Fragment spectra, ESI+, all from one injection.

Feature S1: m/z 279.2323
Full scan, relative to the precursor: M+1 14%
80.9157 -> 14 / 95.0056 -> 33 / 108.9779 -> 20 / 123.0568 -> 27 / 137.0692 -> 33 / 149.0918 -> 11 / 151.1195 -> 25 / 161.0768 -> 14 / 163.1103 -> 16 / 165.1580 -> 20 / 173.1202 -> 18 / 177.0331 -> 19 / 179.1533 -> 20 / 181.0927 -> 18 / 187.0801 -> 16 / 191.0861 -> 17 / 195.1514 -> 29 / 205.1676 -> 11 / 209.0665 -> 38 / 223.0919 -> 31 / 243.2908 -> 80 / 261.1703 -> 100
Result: Best ion formula, uncertain: C18H31O2+. This scan alone may not settle the call. Much of the strong signal is not assigned to this ion. Eluted at 5273 s. Collision energy 35.

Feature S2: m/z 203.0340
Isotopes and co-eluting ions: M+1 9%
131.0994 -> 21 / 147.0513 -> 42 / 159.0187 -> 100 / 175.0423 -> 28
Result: Likely inorganic or metal-containing ion. This scan alone may not settle the call. Eluted at 5204 s. Collision energy 35.

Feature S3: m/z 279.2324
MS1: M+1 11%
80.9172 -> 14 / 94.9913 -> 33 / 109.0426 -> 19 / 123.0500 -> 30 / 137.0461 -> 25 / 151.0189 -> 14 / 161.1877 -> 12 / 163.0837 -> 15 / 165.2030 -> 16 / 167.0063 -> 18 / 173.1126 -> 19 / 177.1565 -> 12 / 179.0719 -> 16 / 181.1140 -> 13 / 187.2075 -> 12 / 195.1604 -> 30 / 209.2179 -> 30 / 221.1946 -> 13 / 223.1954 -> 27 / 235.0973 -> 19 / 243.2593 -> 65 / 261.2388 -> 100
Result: No annotation. Eluted at 5246 s. Collision energy 35.

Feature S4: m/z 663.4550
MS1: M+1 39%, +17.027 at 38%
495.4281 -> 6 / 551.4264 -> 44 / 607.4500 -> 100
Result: Ion formula C42H64O4P+; adduct and structure open. This scan alone may not settle the call. Much of the strong signal is not assigned to this ion. Eluted at 5153 s. Collision energy 35.

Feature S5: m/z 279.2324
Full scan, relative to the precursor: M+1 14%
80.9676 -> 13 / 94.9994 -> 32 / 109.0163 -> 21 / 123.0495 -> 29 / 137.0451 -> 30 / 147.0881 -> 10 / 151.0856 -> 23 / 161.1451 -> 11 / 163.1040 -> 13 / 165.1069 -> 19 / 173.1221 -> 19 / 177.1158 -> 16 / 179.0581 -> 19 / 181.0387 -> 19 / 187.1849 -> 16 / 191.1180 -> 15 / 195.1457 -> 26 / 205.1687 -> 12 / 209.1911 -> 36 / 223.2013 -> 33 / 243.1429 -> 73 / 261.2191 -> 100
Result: Best ion formula, uncertain: C18H31O2+. This scan alone may not settle the call. Much of the strong signal is not assigned to this ion. Eluted at 5271 s. Collision energy 35.

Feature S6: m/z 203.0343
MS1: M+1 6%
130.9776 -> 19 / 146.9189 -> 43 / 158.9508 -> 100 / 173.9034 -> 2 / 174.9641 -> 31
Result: Likely inorganic or metal-containing ion. Eluted at 5193 s. Collision energy 35.

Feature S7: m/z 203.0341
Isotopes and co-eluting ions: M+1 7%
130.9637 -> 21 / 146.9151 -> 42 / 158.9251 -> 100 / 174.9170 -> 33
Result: Likely inorganic or metal-containing ion. Eluted at 5198 s. Collision energy 35.

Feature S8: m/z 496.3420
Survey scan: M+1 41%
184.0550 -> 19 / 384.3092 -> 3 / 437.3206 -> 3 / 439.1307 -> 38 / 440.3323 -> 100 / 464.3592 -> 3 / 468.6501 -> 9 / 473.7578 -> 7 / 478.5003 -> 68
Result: Best ion formula, uncertain: C24H51NO7P+. This scan alone may not settle the call. Much of the strong signal is not assigned to this ion. Eluted at 5302 s. Collision energy 35.

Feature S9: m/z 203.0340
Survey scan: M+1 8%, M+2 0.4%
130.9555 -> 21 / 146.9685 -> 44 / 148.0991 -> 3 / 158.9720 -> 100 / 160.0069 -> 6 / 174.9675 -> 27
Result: Likely inorganic or metal-containing ion. Eluted at 5202 s. Collision energy 35.

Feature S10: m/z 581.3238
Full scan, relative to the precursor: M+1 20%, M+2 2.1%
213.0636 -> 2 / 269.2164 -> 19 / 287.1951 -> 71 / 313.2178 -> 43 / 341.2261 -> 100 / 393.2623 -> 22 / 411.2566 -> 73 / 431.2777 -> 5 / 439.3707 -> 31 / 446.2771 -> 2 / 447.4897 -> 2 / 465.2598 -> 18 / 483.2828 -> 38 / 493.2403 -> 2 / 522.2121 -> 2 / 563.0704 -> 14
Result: Ranked ion formulas (unconfirmed): C22H55N4O7P2S+ 0.20. Eluted at 5272 s. Collision energy 35.

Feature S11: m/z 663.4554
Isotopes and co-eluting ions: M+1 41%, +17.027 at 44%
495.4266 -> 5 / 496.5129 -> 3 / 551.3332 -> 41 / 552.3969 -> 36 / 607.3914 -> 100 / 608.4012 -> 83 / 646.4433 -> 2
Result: Likely Tris(2,4-di-tert-butylphenyl)phosphate, CC(C)(C)c1ccc(OP(=O)(Oc2ccc(C(C)(C)C)cc2C(C)(C)C)Oc2ccc(C(C)(C)C)cc2C(C)(C)C)c(C(C)(C)C)c1 or a close isomer (C42H63O4P, [M+H]+). Eluted at 5162 s. Collision energy 35.
Assigned peaks: 607.3914 = C38H56O4P+ (loss of C4H8); 608.4012 = C38H57O4P+•
Ranked candidates for C42H63O4P [M+H]+: Tris(2,4-di-tert-butylphenyl)phosphate, CC(C)(C)c1ccc(OP(=O)(Oc2ccc(C(C)(C)C)cc2C(C)(C)C)Oc2ccc(C(C)(C)C)cc2C(C)(C)C)c(C(C)(C)C)c1: 42%; none of these: 58%

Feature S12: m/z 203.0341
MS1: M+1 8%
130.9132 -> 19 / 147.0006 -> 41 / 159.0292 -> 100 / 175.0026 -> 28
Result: Likely inorganic or metal-containing ion. This scan alone may not settle the call. Eluted at 5196 s. Collision energy 35.

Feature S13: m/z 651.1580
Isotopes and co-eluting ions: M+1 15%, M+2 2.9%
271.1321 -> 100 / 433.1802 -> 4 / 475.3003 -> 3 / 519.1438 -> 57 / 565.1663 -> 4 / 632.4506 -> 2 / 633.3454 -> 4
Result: Ranked ion formulas (unconfirmed): C40H28O7P+ 0.22. Eluted at 5279 s. Collision energy 35.

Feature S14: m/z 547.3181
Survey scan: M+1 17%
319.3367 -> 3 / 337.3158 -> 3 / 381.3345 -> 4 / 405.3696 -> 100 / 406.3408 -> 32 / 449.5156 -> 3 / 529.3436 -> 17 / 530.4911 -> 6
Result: Ranked ion formulas (unconfirmed): C25H49N4O5P2+ 0.38. Eluted at 5279 s. Collision energy 35.

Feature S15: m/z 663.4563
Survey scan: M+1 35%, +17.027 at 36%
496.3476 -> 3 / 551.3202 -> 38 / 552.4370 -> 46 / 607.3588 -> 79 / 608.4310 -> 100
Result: Ion formula C42H64O4P+; adduct and structure open. This scan alone may not settle the call. Eluted at 5157 s. Collision energy 35.

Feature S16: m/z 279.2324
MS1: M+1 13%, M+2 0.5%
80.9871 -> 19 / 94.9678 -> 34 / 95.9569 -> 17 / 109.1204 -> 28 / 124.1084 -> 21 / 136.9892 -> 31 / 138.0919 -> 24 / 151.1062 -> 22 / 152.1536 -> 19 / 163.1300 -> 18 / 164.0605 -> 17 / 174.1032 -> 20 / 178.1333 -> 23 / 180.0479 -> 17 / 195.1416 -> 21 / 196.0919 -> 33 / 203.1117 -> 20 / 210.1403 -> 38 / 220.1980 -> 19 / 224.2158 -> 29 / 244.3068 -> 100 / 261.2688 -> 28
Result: Best ion formula, uncertain: C18H31O2+. This scan alone may not settle the call. Much of the strong signal is not assigned to this ion. Eluted at 5280 s. Collision energy 35.

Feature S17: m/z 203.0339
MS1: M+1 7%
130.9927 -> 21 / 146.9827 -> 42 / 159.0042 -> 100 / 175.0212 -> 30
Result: Ion formula C11H7O4+; adduct and structure open. This scan alone may not settle the call. Much of the strong signal is not assigned to this ion. Eluted at 5220 s. Collision energy 35.

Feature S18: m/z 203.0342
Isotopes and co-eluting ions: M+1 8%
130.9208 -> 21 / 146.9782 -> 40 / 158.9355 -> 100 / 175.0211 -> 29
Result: Likely inorganic or metal-containing ion. Eluted at 5224 s. Collision energy 35.

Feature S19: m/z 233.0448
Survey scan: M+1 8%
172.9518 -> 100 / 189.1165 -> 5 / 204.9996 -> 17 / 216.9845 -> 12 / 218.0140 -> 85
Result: Likely inorganic or metal-containing ion. This scan alone may not settle the call. Eluted at 5148 s. Collision energy 35.

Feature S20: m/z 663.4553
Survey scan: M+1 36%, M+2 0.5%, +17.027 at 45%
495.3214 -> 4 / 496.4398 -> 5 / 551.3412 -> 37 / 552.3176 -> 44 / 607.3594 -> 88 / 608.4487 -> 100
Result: Ion formula C42H64O4P+; adduct and structure open. This scan alone may not settle the call. Much of the strong signal is not assigned to this ion. Eluted at 5160 s. Collision energy 35.

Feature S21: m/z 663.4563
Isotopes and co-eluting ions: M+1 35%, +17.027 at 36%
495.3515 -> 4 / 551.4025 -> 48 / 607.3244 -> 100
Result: Ion formula C42H64O4P+; adduct and structure open. This scan alone may not settle the call. Much of the strong signal is not assigned to this ion. Eluted at 5156 s. Collision energy 35.

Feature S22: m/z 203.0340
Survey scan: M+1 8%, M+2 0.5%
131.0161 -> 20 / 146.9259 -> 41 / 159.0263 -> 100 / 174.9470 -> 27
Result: Ion formula C11H7O4+; adduct and structure open. This scan alone may not settle the call. Much of the strong signal is not assigned to this ion. Eluted at 5222 s. Collision energy 35.

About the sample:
Listed for the study as a whole: Petroselinum crispum, blank sample
Mass spectrometer: LTQ-FT (Thermo Fisher Scientific)
Sample: cultivar: Paramount; treatment: cultivation shelf grown, 15N labeled; organism: Petroselinum crispum; tissue: shoot
Dataset: LC-MS analysis of parsley
